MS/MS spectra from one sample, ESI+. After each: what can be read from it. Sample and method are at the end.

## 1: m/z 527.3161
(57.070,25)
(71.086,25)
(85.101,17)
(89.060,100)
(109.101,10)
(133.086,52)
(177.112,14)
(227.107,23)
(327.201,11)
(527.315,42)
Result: Small ions: 109.101 C8H13+, 89.060 C4H9O2+, 85.101 C6H13+, 71.086 C5H11+, 57.070 C4H9+. Retention 5.6 min.

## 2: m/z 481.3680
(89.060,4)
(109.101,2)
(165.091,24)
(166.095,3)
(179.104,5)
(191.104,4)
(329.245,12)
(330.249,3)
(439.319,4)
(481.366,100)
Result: Ion C30H50NaO3+, likely [M+Na]+ of C30H50O3; structure open. Retention 5.6 min.
Peak assignments: 481.366 = C30H50NaO3+ precursor; 439.319 = C27H44NaO3+; 329.245 = C20H34NaO2+; 191.104 = C10H16NaO2+; 179.104 = C9H16NaO2+; 165.091 = C10H13O2+; 109.101 = C8H13+

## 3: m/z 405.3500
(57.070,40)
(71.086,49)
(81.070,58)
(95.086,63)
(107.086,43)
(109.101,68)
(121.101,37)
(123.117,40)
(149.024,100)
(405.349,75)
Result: Composition C30H45+; not identified further. A better scan would help confirm this. Retention 5.7 min.
Peak assignments: 405.349 = C30H45+ precursor; 123.117 = C9H15+; 121.101 = C9H13+; 109.101 = C8H13+; 107.086 = C8H11+; 95.086 = C7H11+; 81.070 = C6H9+; 71.086 = C5H11+; 57.070 = C4H9+

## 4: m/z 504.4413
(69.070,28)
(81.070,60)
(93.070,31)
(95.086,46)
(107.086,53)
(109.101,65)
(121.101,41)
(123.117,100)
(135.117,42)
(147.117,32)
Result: Ion C32H58NO3+, likely [M+NH4]+ of C32H54O3; structure open. Retention 5.7 min.
Peak assignments: 147.117 = C11H15+; 135.117 = C10H15+; 123.117 = C9H15+; 121.101 = C9H13+; 109.101 = C8H13+; 107.086 = C8H11+; 95.086 = C7H11+; 93.070 = C7H9+; 81.070 = C6H9+; 69.070 = C5H9+

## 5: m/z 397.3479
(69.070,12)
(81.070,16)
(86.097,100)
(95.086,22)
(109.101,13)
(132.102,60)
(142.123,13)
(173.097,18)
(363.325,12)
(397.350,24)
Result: Small ions: 109.101 C8H13+, 95.086 C7H11+, 86.097 C5H12N+, 81.070 C6H9+, 69.070 C5H9+. Retention 5.7 min.

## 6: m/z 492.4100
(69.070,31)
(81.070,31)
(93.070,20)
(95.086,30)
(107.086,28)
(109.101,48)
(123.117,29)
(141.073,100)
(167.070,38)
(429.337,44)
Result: Small ions: 123.117 C9H15+, 109.101 C8H13+, 107.086 C8H11+, 95.086 C7H11+, 93.070 C7H9+, 81.070 C6H9+, 69.070 C5H9+. Retention 5.8 min.

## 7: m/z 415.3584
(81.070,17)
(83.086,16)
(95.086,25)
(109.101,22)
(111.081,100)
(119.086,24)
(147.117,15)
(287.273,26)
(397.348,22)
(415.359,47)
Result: Ion formula probably C28H47O2+. A better scan would help confirm this. Retention 5.8 min.
Peak assignments: 415.359 = C28H47O2+ precursor; 397.348 = C28H45O+; 287.273 = C21H35+; 147.117 = C11H15+; 119.086 = C9H11+; 111.081 = C7H11O+; 109.101 = C8H13+; 95.086 = C7H11+; 83.086 = C6H11+; 81.070 = C6H9+

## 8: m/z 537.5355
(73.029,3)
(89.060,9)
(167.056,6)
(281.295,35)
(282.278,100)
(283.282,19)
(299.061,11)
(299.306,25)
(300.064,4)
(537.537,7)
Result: [M+H]+ of C34H68N2O2; probably N-[2-(hexadecanoylamino)ethyl]hexadecanamide, CCCCCCCCCCCCCCCC(=O)NCCNC(=O)CCCCCCCCCCCCCCC or a near isomer. Likely class: Fatty Acyls. Retention 5.9 min.
Chance of each structure for C34H68N2O2 [M+H]+: 0.71 N-[2-(hexadecanoylamino)ethyl]hexadecanamide, CCCCCCCCCCCCCCCC(=O)NCCNC(=O)CCCCCCCCCCCCCCC; 0.04 2-hexyl-N-[2-(2-hexyldecanoylamino)ethyl]decanamide, CCCCCCCCC(CCCCCC)C(=O)NCCNC(=O)C(CCCCCC)CCCCCCCC; 0.25 not listed
Peak assignments: 537.537 = C34H69N2O2+ precursor; 299.306 = C18H39N2O+; 282.278 = C18H36NO+; 281.295 = C18H37N2+

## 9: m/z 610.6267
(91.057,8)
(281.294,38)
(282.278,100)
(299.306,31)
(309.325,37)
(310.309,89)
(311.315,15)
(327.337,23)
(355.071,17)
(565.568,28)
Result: Losses from the precursor: C2H7N to 565.568. Ranked ion formulas (unconfirmed): C38H80N3O2+, score 0.10. Retention 5.9 min.

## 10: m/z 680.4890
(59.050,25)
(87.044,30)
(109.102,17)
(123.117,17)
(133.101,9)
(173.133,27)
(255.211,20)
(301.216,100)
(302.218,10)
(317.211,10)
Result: Ion formula probably C42H66NO6+. Retention 5.9 min.
Peak assignments: 317.211 = C20H29O3+; 301.216 = C20H29O2+; 255.211 = C19H27+; 173.133 = C13H17+; 133.101 = C10H13+; 123.117 = C9H15+; 109.102 = C8H13+; 87.044 = C4H7O2+; 59.050 = C3H7O+

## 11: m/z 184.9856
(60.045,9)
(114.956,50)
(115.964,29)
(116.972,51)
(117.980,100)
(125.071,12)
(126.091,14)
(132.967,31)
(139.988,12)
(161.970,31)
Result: Reads as inorganic or metal-containing ion. Retention 6.0 min.

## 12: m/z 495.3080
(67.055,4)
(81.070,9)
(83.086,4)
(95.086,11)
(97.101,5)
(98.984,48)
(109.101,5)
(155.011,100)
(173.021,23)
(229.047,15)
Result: Ion C24H48O8P+, likely [M+H]+ of C24H47O8P; structure open. Likely class: Glycerophospholipids. Retention 6.0 min.
Peak assignments: 229.047 = C6H14O7P+; 173.021 = C3H10O6P+; 155.011 = C3H8O5P+; 109.101 = C8H13+; 98.984 = H4O4P+; 97.101 = C7H13+; 95.086 = C7H11+; 83.086 = C6H11+; 81.070 = C6H9+; 67.055 = C5H7+

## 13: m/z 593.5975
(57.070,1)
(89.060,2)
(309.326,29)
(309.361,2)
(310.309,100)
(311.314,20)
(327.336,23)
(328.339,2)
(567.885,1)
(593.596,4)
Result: [M+H]+ of C38H76N2O2; probably CCCCCCCCCCCCCCCCCC(=O)NCCNC(=O)CCCCCCCCCCCCCCCCC or a near isomer. Likely class: Fatty Acyls. Retention 6.1 min.
Chance of each structure for C38H76N2O2 [M+H]+: 0.75 CCCCCCCCCCCCCCCCCC(=O)NCCNC(=O)CCCCCCCCCCCCCCCCC; 0.25 not listed
Peak assignments: 593.596 = C38H77N2O2+ precursor; 327.336 = C20H43N2O+; 310.309 = C20H40NO+; 309.326 = C20H41N2+

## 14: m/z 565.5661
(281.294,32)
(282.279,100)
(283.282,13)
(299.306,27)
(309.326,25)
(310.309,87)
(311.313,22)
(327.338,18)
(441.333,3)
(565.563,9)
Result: [M+H]+ of C36H72N2O2; probably N-[2-(hexadecanoylamino)ethyl]octadecanamide, CCCCCCCCCCCCCCCCCC(=O)NCCNC(=O)CCCCCCCCCCCCCCC or a near isomer. Likely class: Fatty Acyls. Retention 6.1 min.
Chance of each structure for C36H72N2O2 [M+H]+: 0.73 N-[2-(hexadecanoylamino)ethyl]octadecanamide, CCCCCCCCCCCCCCCCCC(=O)NCCNC(=O)CCCCCCCCCCCCCCC; 0.27 not listed
Peak assignments: 565.563 = C36H73N2O2+ precursor; 327.338 = C20H43N2O+; 310.309 = C20H40NO+; 309.326 = C20H41N2+; 299.306 = C18H39N2O+; 282.279 = C18H36NO+; 281.294 = C18H37N2+

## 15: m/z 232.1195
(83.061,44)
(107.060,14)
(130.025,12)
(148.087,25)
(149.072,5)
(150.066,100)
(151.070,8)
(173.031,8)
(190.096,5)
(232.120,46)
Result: Ion C11H14N5O+, likely [M+H]+ of C11H13N5O; structure open. Retention 6.1 min.
Peak assignments: 232.120 = C11H14N5O+ precursor; 150.066 = C7H8N3O+; 149.072 = C8H9N2O+; 148.087 = C8H10N3+; 107.060 = C6H7N2+; 83.061 = C4H7N2+

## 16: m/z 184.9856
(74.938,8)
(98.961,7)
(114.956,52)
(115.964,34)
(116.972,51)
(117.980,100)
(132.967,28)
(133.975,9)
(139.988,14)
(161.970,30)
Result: Reads as inorganic or metal-containing ion. Retention 6.2 min.

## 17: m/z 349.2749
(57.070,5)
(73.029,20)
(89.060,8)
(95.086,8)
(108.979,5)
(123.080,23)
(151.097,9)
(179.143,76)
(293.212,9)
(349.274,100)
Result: Ion C22H37O3+, likely [M+H]+ of C22H36O3; structure open. Retention 6.2 min.
Chance of each structure for C22H36O3 [M+H]+: 0.39 12,15-Epoxy-13,14-dimethyleicosa-10,12,14-trienoic acid, CCCCCc1oc(C=CCCCCCCCCC(=O)O)c(C)c1C; 0.61 not listed
Peak assignments: 349.274 = C22H37O3+ precursor; 293.212 = C18H29O3+; 179.143 = C12H19O+; 123.080 = C8H11O+; 95.086 = C7H11+; 73.029 = C3H5O2+; 57.070 = C4H9+

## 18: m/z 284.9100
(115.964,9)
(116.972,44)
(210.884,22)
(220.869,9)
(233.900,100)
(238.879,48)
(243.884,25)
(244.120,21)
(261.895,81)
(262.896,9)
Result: Reads as inorganic or metal-containing ion. Retention 6.2 min.

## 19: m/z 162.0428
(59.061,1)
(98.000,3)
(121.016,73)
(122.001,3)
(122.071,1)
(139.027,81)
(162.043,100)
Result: Probably not a sample metabolite as such: calcium adduct ion, CaC2H10N4O2+. Retention 6.2 min.

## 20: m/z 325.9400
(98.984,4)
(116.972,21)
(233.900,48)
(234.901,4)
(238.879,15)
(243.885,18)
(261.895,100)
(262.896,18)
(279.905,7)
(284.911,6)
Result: Reads as inorganic or metal-containing ion. Retention 6.2 min.

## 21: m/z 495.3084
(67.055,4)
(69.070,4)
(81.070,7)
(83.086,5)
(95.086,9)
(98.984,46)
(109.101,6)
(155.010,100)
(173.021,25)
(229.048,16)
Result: Ion C24H48O8P+, likely [M+H]+ of C24H47O8P; structure open. Likely class: Glycerophospholipids. Retention 6.2 min.
Peak assignments: 229.048 = C6H14O7P+; 173.021 = C3H10O6P+; 155.010 = C3H8O5P+; 109.101 = C8H13+; 98.984 = H4O4P+; 95.086 = C7H11+; 83.086 = C6H11+; 81.070 = C6H9+

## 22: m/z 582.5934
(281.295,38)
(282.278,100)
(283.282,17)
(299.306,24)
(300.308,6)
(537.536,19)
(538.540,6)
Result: [M+NH4]+ of C36H72N2O2; probably N-[2-(hexadecanoylamino)ethyl]octadecanamide, CCCCCCCCCCCCCCCCCC(=O)NCCNC(=O)CCCCCCCCCCCCCCC or a near isomer. Retention 6.2 min.
Chance of each structure for C36H72N2O2 [M+NH4]+: 0.72 N-[2-(hexadecanoylamino)ethyl]octadecanamide, CCCCCCCCCCCCCCCCCC(=O)NCCNC(=O)CCCCCCCCCCCCCCC; 0.28 not listed
Peak assignments: 537.536 = C34H69N2O2+; 299.306 = C18H39N2O+; 282.278 = C18H36NO+; 281.295 = C18H37N2+

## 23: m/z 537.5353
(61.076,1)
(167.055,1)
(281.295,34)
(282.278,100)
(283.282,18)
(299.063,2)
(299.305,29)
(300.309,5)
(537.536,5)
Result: Tentatively N-[2-(hexadecanoylamino)ethyl]hexadecanamide, CCCCCCCCCCCCCCCC(=O)NCCNC(=O)CCCCCCCCCCCCCCC or a related isomer (C34H68N2O2, [M+H]+). Likely class: Fatty Acyls. Retention 6.2 min.
Chance of each structure for C34H68N2O2 [M+H]+: 0.68 N-[2-(hexadecanoylamino)ethyl]hexadecanamide, CCCCCCCCCCCCCCCC(=O)NCCNC(=O)CCCCCCCCCCCCCCC; 0.32 not listed
Peak assignments: 537.536 = C34H69N2O2+ precursor; 299.305 = C18H39N2O+; 282.278 = C18H36NO+; 281.295 = C18H37N2+

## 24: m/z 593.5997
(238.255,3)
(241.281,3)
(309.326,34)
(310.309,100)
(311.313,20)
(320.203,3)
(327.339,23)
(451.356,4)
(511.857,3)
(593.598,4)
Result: [M+H]+ of C38H76N2O2; probably CCCCCCCCCCCCCCCCCC(=O)NCCNC(=O)CCCCCCCCCCCCCCCCC or a near isomer. Likely class: Fatty Acyls. Retention 6.3 min.
Chance of each structure for C38H76N2O2 [M+H]+: 0.75 CCCCCCCCCCCCCCCCCC(=O)NCCNC(=O)CCCCCCCCCCCCCCCCC; 0.25 not listed
Peak assignments: 593.598 = C38H77N2O2+ precursor; 327.339 = C20H43N2O+; 310.309 = C20H40NO+; 309.326 = C20H41N2+

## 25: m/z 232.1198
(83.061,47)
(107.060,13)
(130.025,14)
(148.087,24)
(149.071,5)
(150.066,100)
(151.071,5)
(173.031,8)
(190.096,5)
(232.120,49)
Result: Ion C11H14N5O+, likely [M+H]+ of C11H13N5O; structure open. Retention 6.3 min.
Peak assignments: 232.120 = C11H14N5O+ precursor; 150.066 = C7H8N3O+; 149.071 = C8H9N2O+; 148.087 = C8H10N3+; 107.060 = C6H7N2+; 83.061 = C4H7N2+

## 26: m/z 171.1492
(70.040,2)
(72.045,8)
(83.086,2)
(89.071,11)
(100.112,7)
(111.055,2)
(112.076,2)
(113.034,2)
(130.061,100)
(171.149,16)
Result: Ion C9H19N2O+, likely [M+H]+ of C9H18N2O; structure open. Much of the strong signal is not assigned to this ion. Retention 6.3 min.

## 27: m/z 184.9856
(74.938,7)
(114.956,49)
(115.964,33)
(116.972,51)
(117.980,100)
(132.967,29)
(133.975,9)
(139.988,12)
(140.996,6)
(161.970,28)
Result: Reads as inorganic or metal-containing ion. Retention 6.3 min.

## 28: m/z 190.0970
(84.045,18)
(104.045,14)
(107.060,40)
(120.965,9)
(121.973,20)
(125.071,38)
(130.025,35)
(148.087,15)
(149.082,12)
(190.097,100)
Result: Ion C10H12N3O+, likely [M+H]+ of C10H11N3O; structure open. Retention 6.3 min.

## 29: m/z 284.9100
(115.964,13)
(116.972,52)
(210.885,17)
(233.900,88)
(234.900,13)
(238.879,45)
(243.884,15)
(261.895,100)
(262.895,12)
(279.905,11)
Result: Reads as inorganic or metal-containing ion. Retention 6.3 min.

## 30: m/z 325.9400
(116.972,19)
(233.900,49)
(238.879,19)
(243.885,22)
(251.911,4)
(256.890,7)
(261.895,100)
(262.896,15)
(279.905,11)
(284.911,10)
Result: Reads as inorganic or metal-containing ion. Retention 6.4 min.

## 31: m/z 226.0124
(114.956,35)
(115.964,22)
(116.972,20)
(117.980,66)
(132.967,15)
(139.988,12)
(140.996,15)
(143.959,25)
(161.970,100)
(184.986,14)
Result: Reads as inorganic or metal-containing ion. Retention 6.4 min.

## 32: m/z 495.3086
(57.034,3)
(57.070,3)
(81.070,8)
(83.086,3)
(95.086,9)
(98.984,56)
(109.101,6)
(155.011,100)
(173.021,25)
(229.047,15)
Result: Ion C24H48O8P+, likely [M+H]+ of C24H47O8P; structure open. Likely class: Glycerophospholipids. Retention 6.4 min.
Peak assignments: 229.047 = C6H14O7P+; 173.021 = C3H10O6P+; 155.011 = C3H8O5P+; 109.101 = C8H13+; 98.984 = H4O4P+; 95.086 = C7H11+; 81.070 = C6H9+

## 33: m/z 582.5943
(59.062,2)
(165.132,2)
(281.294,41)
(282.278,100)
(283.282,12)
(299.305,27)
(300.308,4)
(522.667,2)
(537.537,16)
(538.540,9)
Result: [M+NH4]+ of C36H72N2O2; probably N-[2-(hexadecanoylamino)ethyl]octadecanamide, CCCCCCCCCCCCCCCCCC(=O)NCCNC(=O)CCCCCCCCCCCCCCC or a near isomer. Retention 6.4 min.
Chance of each structure for C36H72N2O2 [M+NH4]+: 0.72 N-[2-(hexadecanoylamino)ethyl]octadecanamide, CCCCCCCCCCCCCCCCCC(=O)NCCNC(=O)CCCCCCCCCCCCCCC; 0.28 not listed
Peak assignments: 537.537 = C34H69N2O2+; 299.305 = C18H39N2O+; 282.278 = C18H36NO+; 281.294 = C18H37N2+

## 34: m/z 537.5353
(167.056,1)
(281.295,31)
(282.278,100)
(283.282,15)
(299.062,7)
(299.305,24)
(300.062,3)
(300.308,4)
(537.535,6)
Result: Tentatively N-[2-(hexadecanoylamino)ethyl]hexadecanamide, CCCCCCCCCCCCCCCC(=O)NCCNC(=O)CCCCCCCCCCCCCCC or a related isomer (C34H68N2O2, [M+H]+). Likely class: Fatty Acyls. Retention 6.4 min.
Chance of each structure for C34H68N2O2 [M+H]+: 0.68 N-[2-(hexadecanoylamino)ethyl]hexadecanamide, CCCCCCCCCCCCCCCC(=O)NCCNC(=O)CCCCCCCCCCCCCCC; 0.32 not listed
Peak assignments: 537.535 = C34H69N2O2+ precursor; 299.305 = C18H39N2O+; 282.278 = C18H36NO+; 281.295 = C18H37N2+

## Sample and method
Organism or sample type: Rattus norvegicus
Instrument: Q Exactive
This injection: material: feces
Title: ONR RatStudy
Keywords: Sleep Deprivation
